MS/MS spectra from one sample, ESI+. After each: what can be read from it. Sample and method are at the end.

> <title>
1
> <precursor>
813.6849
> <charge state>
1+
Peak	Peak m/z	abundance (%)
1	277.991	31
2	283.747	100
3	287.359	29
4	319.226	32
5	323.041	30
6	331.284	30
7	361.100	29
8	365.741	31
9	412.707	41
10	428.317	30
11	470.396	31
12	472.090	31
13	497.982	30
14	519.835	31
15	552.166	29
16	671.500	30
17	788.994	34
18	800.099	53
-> Ion formula C47H94N2O6P+; adduct and structure open. This scan alone may not settle the call. Much of the strong signal is not assigned to this ion. Retention 14.5 min. Collision energy 35.

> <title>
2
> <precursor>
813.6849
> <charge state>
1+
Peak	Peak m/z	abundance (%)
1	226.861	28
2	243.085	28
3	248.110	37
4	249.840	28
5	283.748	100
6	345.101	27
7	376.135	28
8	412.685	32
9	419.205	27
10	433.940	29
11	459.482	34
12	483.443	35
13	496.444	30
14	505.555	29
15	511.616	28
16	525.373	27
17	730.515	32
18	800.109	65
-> Ion formula C47H94N2O6P+; adduct and structure open. This scan alone may not settle the call. Much of the strong signal is not assigned to this ion. Retention 14.5 min. Collision energy 35.

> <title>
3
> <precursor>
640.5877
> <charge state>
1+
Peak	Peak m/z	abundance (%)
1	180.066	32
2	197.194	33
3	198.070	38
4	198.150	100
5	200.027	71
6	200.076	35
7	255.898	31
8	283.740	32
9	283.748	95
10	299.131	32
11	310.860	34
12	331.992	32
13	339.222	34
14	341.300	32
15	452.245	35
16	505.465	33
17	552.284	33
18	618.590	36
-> Tentative composition C39H78NO5+. Much of the strong signal is not assigned to this ion. Retention 14.8 min. Collision energy 35.

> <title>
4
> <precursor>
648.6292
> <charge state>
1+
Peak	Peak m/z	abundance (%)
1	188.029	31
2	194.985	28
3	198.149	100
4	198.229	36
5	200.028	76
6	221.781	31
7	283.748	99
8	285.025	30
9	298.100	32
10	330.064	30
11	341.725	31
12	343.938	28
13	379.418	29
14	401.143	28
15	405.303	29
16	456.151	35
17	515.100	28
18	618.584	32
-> Ion formula C42H82NO3+; adduct and structure open. This scan alone may not settle the call. Much of the strong signal is not assigned to this ion. Retention 14.9 min. Collision energy 35.

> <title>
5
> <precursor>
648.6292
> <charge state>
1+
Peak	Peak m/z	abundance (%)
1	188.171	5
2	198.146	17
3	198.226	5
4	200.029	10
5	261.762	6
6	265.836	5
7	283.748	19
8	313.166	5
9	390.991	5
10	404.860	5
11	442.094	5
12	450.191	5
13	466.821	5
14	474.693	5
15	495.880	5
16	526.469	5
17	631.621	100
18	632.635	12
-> Ion formula C42H82NO3+; adduct and structure open. This scan alone may not settle the call. Retention 15.0 min. Collision energy 35.

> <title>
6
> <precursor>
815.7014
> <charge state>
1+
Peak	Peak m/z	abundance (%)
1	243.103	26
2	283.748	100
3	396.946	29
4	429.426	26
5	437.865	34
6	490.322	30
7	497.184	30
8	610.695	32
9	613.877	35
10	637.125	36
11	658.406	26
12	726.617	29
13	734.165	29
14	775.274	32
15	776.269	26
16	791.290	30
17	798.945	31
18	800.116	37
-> Ion formula C47H96N2O6P+; adduct and structure open. This scan alone may not settle the call. Much of the strong signal is not assigned to this ion. Retention 15.1 min. Collision energy 35.

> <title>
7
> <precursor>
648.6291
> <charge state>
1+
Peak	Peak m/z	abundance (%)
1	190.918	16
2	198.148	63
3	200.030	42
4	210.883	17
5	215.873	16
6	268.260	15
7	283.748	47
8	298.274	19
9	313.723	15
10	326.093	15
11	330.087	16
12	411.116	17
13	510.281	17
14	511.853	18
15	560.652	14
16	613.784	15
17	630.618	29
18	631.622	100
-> Tentative composition C42H82NO3+. Much of the strong signal is not assigned to this ion. Retention 15.2 min. Collision energy 35.

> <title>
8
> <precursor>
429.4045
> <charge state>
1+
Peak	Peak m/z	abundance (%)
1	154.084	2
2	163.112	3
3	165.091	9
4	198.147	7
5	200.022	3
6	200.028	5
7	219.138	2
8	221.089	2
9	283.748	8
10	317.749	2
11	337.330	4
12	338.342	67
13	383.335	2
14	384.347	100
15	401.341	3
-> Precursor loses C2H7N to 384.347, C3H9NO2 to 338.342. Candidate ion formulas, none certain: C25H53N2O3+ (54% of fragment height). Top candidate: [M+H]+ of C25H52N2O3. Assuming C25H53N2O3+: assigned ions: 384.347 C23H46NO3+, 338.342 C22H44NO+, 165.091 C10H13O2+. Retention 15.3 min. Collision energy 35.

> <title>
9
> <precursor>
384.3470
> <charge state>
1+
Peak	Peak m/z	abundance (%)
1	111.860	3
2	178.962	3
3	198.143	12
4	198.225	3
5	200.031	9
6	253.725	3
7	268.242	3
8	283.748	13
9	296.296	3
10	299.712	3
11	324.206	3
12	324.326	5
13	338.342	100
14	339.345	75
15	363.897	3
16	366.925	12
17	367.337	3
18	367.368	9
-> Ion formula C23H46NO3+; adduct and structure open. Much of the strong signal is not assigned to this ion. Retention 15.3 min. Collision energy 35.

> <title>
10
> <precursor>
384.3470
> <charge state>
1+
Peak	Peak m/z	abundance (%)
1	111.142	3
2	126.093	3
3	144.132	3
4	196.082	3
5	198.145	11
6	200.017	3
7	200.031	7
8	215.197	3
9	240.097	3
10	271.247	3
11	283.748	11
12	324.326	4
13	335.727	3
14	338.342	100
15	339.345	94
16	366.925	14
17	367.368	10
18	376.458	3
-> Ion formula C23H46NO3+; adduct and structure open. Much of the strong signal is not assigned to this ion. Retention 15.5 min. Collision energy 35.

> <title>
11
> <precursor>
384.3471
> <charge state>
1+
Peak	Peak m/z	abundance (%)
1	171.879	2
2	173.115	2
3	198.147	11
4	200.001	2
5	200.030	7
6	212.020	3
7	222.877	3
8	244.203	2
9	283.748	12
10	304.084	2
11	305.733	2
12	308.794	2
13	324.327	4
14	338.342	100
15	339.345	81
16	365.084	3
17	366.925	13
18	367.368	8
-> Ion formula C23H46NO3+; adduct and structure open. Much of the strong signal is not assigned to this ion. Retention 15.6 min. Collision energy 35.

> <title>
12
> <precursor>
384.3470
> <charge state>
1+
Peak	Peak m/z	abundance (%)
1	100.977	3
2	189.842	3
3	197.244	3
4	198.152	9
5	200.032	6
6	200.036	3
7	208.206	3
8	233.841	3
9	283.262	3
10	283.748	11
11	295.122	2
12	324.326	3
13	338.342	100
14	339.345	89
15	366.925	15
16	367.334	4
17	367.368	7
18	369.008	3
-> Ion formula C23H46NO3+; adduct and structure open. Much of the strong signal is not assigned to this ion. Retention 15.9 min. Collision energy 35.

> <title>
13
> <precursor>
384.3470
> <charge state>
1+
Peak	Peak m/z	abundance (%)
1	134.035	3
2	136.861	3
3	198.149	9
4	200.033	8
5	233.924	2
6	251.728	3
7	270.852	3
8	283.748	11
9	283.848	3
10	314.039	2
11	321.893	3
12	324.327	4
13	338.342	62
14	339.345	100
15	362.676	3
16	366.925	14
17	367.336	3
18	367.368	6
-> Ion formula C23H46NO3+; adduct and structure open. Much of the strong signal is not assigned to this ion. Retention 16.0 min. Collision energy 35.

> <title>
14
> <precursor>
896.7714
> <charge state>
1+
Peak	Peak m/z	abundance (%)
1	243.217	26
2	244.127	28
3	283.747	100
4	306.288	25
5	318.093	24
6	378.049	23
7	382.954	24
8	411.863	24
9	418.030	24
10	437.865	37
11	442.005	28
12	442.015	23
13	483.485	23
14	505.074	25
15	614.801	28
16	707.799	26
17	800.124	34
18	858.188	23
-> Tentative composition C57H102NO6+. This scan alone may not settle the call. Much of the strong signal is not assigned to this ion. Retention 16.5 min. Collision energy 35.

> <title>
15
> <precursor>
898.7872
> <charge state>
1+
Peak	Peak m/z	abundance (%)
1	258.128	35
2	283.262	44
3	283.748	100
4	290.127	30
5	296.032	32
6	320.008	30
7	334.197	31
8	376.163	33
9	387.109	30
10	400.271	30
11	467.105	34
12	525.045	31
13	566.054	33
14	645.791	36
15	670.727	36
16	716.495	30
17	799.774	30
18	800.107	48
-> Ion formula C57H104NO6+; adduct and structure open. This scan alone may not settle the call. Retention 16.8 min. Collision energy 35.

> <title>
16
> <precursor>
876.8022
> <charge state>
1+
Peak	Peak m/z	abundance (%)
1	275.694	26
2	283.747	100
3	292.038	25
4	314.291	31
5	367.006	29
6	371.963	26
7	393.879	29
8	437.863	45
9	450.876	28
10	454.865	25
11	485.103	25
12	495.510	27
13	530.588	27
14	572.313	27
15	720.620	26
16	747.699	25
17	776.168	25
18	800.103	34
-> Tentative composition C55H106NO6+. This scan alone may not settle the call. Much of the strong signal is not assigned to this ion. Retention 17.1 min. Collision energy 35.

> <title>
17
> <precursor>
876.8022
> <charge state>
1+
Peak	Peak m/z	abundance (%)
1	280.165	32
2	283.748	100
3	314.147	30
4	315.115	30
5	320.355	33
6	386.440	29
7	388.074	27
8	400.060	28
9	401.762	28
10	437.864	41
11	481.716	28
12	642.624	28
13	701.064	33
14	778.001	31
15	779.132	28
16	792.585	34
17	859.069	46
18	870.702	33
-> Ion formula C55H106NO6+; adduct and structure open. This scan alone may not settle the call. Much of the strong signal is not assigned to this ion. Retention 17.2 min. Collision energy 35.

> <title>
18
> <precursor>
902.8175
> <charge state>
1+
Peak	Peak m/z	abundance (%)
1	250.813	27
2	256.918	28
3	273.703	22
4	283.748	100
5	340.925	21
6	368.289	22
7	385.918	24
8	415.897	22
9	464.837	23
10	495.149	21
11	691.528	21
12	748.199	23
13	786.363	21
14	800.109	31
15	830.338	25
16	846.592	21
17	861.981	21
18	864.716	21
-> Tentative composition C57H108NO6+. Much of the strong signal is not assigned to this ion. Retention 17.3 min. Collision energy 35.

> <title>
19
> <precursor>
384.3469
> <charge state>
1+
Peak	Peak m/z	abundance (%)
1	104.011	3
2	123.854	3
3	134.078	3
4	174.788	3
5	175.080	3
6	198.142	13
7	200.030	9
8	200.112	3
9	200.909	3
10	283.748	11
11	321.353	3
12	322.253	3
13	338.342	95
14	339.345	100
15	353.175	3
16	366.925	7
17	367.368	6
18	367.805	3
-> Tentative composition C23H46NO3+. Much of the strong signal is not assigned to this ion. Retention 17.6 min. Collision energy 35.

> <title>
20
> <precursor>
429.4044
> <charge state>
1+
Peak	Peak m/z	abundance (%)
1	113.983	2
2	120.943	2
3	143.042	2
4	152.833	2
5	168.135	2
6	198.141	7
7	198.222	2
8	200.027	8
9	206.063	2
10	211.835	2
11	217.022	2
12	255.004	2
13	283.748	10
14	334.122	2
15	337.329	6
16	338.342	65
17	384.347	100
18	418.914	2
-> Precursor loses C2H7N to 384.347, C3H9NO2 to 338.342. Candidate ion formulas, none certain: C25H53N2O3+ (45% of fragment height). Top candidate: [M+H]+ of C25H52N2O3. Assuming C25H53N2O3+: peaks explained: 384.347 C23H46NO3+, 338.342 C22H44NO+. Retention 17.6 min. Collision energy 35.

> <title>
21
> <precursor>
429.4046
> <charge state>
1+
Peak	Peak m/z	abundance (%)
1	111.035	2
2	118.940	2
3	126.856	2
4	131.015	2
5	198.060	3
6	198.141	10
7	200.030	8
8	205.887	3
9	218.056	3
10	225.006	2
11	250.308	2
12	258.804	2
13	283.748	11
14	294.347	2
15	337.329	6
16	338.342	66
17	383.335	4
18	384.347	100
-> Precursor loses C2H7N to 384.347, C3H9NO2 to 338.342. Candidate ion formulas, none certain: C25H53N2O3+ (35% of fragment height). Retention 17.8 min. Collision energy 35.

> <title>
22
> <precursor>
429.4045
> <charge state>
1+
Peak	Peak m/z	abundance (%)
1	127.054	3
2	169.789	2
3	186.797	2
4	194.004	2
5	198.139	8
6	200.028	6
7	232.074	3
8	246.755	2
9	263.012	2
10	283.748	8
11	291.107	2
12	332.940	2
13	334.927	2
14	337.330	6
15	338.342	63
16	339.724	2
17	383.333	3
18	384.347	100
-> Precursor loses C2H7N to 384.347, C3H9NO2 to 338.342. Candidate ion formulas, none certain: C25H53N2O3+ (39% of fragment height). Retention 18.1 min. Collision energy 35.

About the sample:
MS platform: Thermo LTQ XL
Study design: Lipidomic profiling of lung tissue from non-small cell lung cancer patients (adenocarcinoma and squamous cell carcinoma) to find discriminant lipids. Tumor tissue was compared with paired adjacent and distant normal tissue, with discovery and validation sets.
Sample metadata: method: reversed phase C18 UPLC, LTQ XL; run type: pooled QC; chromatography: Reversed phase; ACQUITY UPLC BEH C18 (50 x 2.1mm,1.7um); material: Lung
Title: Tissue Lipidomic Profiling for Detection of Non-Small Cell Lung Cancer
